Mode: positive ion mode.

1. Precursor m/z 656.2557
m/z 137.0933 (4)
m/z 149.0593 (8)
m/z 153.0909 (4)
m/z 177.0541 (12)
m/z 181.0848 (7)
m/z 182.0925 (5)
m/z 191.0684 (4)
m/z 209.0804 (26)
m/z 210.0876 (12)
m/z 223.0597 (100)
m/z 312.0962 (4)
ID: Ion formula probably C30H42NO15+. tR 115 s.
Peaks: 149.0593 = C9H9O2+ | 153.0909 = C9H13O2+ | 177.0541 = C10H9O3+ | 181.0848 = C10H13O3+ | 209.0804 = C11H13O4+ | 210.0876 = C11H14O4+• | 223.0597 = C11H11O5+

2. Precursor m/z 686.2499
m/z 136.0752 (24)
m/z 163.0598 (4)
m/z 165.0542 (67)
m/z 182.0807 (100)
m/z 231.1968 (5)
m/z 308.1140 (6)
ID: Candidate ion formulas, none certain: C27H44NO19+, score 0.79. If C27H44NO19+: fragment formulas: 182.0807 C9H12NO3+, 165.0542 C9H9O3+, 163.0598 C6H11O5+. tR 106 s.

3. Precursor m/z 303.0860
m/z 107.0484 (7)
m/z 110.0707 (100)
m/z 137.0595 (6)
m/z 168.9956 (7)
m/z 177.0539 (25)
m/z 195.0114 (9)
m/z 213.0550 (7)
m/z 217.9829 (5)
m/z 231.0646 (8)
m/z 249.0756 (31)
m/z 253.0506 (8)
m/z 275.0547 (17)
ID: Precursor loses C2H4 to 275.0547. Small ions: 137.0595 C8H9O2+, 110.0707 C5H8N3+, 107.0484 C7H7O+. Often a marker: 110.0707 (histidine immonium); isomers are possible. tR 169 s.

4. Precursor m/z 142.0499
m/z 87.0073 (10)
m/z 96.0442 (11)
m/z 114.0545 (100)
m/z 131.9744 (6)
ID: C6H8NO3+; most likely C6H7NO3 as [M+H]+. No structure assigned. tR 163 s.
Peaks: 87.0073 = C3H3O3+ | 96.0442 = C5H6NO+ | 114.0545 = C5H8NO2+

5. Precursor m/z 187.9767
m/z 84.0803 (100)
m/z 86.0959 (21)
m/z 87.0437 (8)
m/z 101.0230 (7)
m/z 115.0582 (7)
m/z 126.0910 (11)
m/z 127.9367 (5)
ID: Not annotated. tR 160 s.

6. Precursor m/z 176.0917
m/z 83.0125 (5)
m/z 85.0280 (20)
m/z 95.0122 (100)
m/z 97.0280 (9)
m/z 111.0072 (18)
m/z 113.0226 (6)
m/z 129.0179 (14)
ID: C7H14NO4+; most likely C7H10O4 as [M+NH4]+. No structure assigned. tR 108 s.
Peaks: 83.0125 = C4H3O2+ | 85.0280 = C4H5O2+ | 95.0122 = C5H3O2+ | 97.0280 = C5H5O2+ | 113.0226 = C5H5O3+

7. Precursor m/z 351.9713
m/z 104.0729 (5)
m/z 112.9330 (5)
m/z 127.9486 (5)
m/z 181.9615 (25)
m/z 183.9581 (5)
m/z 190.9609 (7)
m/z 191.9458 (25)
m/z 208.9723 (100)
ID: Likely inorganic or metal-containing ion. tR 99 s.

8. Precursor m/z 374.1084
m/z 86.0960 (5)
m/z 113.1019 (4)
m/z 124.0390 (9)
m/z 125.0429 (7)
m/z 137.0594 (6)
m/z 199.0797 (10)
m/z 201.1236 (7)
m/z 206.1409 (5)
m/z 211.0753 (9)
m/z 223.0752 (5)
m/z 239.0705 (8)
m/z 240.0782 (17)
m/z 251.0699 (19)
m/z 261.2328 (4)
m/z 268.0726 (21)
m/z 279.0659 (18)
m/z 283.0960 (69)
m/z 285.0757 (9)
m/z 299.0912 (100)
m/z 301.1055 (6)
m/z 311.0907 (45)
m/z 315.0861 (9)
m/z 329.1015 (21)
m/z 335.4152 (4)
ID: The ion is C15H20NO10+. This scan alone may not settle the call. Some main peaks are unassigned, so the spectrum may be mixed. tR 181 s.

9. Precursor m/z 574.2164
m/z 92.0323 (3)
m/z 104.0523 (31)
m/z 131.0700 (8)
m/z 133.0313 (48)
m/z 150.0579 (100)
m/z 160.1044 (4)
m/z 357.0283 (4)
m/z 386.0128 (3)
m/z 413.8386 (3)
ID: Candidate ion formulas, none certain: C22H40NO14S+, score 0.12. Small ions: 131.0700 C6H11O3+. tR 117 s.

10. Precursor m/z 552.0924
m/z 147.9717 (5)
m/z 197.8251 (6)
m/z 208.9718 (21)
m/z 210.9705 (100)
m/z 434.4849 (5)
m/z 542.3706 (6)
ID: Likely inorganic or metal-containing ion. tR 102 s.

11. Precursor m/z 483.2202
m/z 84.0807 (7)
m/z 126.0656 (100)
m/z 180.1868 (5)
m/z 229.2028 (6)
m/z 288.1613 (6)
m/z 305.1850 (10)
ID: Small ions: 126.0656 C5H8N3O+, 84.0807 C5H10N+. tR 110 s.

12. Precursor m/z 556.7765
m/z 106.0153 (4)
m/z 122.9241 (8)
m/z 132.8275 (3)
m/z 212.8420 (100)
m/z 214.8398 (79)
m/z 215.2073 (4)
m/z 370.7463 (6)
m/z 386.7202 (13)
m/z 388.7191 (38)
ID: Likely inorganic or metal-containing ion. tR 95 s.

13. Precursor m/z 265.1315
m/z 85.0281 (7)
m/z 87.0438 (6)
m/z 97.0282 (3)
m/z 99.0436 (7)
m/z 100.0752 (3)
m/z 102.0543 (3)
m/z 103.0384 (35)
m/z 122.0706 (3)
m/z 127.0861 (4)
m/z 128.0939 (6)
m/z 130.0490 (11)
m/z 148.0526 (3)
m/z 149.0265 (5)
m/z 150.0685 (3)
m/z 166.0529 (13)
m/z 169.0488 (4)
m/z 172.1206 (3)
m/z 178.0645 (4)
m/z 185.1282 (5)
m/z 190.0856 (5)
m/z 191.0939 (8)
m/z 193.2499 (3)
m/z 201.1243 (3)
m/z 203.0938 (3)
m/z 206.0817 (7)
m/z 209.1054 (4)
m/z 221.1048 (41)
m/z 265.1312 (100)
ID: Small ions: 130.0490 C5H8NO3+, 127.0861 C6H11N2O+, 103.0384 C4H7O3+, 102.0543 C4H8NO2+, 100.0752 C5H10NO+, 99.0436 C5H7O2+, 87.0438 C4H7O2+, 85.0281 C4H5O2+. tR 108 s.

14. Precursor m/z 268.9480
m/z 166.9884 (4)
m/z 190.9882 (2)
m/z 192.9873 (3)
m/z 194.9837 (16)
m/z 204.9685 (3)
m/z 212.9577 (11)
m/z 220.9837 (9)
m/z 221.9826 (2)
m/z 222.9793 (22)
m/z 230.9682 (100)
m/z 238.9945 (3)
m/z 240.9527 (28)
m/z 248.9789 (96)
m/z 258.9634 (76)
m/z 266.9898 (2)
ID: Likely inorganic or metal-containing ion. tR 86 s.

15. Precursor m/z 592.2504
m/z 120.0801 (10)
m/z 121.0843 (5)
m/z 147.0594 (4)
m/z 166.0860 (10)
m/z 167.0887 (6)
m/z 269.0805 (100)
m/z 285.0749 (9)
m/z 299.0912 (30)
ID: Candidate ion formulas, none certain: C28H38N3O11+, score 0.34. Small ions: 166.0860 C9H12NO2+, 120.0801 C8H10N+. tR 119 s.

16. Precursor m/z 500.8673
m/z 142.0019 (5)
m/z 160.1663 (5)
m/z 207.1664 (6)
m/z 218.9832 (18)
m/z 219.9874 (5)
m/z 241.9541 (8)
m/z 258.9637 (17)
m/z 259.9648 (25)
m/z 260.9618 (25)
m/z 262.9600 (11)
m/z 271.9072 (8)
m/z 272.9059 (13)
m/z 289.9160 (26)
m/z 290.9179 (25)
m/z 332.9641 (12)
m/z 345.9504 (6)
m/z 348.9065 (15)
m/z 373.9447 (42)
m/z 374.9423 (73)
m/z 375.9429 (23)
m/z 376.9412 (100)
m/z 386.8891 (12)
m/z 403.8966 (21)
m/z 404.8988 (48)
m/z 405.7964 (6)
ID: Likely inorganic or metal-containing ion. tR 87 s.

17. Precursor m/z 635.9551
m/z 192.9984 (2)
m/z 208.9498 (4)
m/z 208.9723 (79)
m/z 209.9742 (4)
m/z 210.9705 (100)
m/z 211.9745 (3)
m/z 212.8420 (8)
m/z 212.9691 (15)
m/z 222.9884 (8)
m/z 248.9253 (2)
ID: Likely inorganic or metal-containing ion. tR 100 s.

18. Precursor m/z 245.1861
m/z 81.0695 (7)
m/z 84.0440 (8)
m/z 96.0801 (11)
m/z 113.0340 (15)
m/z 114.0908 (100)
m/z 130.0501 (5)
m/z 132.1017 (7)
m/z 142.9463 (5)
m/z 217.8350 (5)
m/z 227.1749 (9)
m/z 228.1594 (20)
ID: [M+H]+ of C12H24N2O3, probably N-(6-aminohexanoyl)-6-aminohexanoic acid, NCCCCCC(=O)NCCCCCC(=O)O. Class: Fatty Acyls. tR 113 s.
Candidates for C12H24N2O3 [M+H]+, with the chance of each: N-(6-aminohexanoyl)-6-aminohexanoic acid, NCCCCCC(=O)NCCCCCC(=O)O (0.71) | none of these (0.29)
Peaks: 81.0695 = C6H9+ | 84.0440 = C4H6NO+ | 96.0801 = C6H10N+ | 113.0340 = C4H5N2O2+ | 114.0908 = C6H12NO+ from *C(=O)CCCCCN | 130.0501 = C5H8NO3+ | 132.1017 = C6H14NO2+ from *NCCCCCC(=O)O | 227.1749 = C12H23N2O2+ | 228.1594 = C12H22NO3+

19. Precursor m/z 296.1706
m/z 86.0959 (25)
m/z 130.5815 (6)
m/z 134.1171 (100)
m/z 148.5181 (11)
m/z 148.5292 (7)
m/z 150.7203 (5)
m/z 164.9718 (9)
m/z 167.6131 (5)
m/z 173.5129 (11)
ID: Ion formula probably C12H26NO7+. tR 162 s.
Peaks: 86.0959 = C5H12N+ | 134.1171 = C6H16NO2+

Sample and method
Source: Sorghum bicolor
MS platform: Orbitrap Fusion
Sample: strain: accession PI29; method: HSS T3 reversed-phase LC, positive ESI, Orbitrap Fusion; material: root
Project: Sorghum Root Metabolomics
